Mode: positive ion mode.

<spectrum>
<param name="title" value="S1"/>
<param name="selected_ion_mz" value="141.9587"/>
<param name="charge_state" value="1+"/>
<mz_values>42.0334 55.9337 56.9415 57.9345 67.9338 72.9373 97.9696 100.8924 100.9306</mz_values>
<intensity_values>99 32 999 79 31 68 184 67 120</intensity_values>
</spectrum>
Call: Likely inorganic or metal-containing ion. Confidence 0.80. tR 810 s.

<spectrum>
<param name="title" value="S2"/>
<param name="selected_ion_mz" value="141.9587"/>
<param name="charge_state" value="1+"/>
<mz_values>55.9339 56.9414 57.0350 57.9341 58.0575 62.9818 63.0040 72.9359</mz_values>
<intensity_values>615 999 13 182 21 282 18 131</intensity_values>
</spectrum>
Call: Likely inorganic or metal-containing ion. Confidence 0.80. tR 810 s.

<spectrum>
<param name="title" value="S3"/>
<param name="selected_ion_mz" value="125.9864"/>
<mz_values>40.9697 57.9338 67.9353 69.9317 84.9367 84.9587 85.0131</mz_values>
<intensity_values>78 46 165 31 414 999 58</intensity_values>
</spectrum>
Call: Likely inorganic or metal-containing ion. A better scan would help confirm this. Confidence 0.75. tR 810 s.

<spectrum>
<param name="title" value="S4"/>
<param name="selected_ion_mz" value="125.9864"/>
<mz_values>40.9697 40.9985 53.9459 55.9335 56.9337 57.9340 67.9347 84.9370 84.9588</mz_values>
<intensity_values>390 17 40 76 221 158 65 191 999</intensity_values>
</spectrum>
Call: Likely inorganic or metal-containing ion. Confidence 0.80. tR 810 s.

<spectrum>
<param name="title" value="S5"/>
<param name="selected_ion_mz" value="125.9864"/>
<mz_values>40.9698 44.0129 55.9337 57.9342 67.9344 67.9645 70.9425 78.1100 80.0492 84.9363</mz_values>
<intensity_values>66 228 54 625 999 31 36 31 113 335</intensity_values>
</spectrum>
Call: Likely inorganic or metal-containing ion. Confidence 0.80. tR 810 s.

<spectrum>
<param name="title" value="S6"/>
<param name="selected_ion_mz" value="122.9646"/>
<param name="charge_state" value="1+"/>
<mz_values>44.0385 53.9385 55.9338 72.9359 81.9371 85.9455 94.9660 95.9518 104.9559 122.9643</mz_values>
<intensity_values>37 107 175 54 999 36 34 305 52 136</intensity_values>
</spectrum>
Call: Likely inorganic or metal-containing ion. Confidence 0.80. tR 810 s.

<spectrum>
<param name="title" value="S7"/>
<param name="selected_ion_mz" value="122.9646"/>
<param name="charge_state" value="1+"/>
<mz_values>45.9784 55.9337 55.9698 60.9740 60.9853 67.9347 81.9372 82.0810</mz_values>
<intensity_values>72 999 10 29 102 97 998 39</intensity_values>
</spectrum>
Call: Likely inorganic or metal-containing ion. Confidence 0.80. tR 811 s.

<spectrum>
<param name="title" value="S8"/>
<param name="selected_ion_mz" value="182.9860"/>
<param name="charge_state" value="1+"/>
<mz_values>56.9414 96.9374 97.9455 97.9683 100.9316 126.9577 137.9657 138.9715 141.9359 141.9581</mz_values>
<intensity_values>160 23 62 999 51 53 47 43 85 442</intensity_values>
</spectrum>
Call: Likely inorganic or metal-containing ion. Confidence 0.80. tR 811 s.

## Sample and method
MS platform: 6545 Q-TOF LC/MS
Run type: blank
Data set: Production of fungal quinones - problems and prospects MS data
Tags: Penicillium, quinones, toluquinone, terreic acid, anthraquinones
